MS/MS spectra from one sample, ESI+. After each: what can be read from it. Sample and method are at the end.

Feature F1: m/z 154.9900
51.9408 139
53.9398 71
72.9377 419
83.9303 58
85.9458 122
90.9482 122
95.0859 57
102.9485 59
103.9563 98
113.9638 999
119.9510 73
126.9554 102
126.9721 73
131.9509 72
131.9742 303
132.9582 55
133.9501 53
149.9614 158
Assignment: Likely inorganic or metal-containing ion. Retention time: 11 s.

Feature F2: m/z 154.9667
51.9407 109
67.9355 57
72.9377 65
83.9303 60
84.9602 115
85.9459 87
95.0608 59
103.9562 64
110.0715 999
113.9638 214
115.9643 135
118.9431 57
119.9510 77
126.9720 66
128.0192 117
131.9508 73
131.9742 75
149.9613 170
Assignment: Likely inorganic or metal-containing ion. A better scan would help confirm this. Retention time: 12 s.

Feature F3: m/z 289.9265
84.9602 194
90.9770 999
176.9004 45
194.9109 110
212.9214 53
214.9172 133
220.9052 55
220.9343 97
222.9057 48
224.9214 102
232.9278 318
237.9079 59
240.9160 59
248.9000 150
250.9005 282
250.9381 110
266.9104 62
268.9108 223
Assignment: Likely inorganic or metal-containing ion. Retention time: 12 s.

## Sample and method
Organism or sample type: Homo sapiens
MS platform: Q Exactive
Material: blood plasma
Dataset: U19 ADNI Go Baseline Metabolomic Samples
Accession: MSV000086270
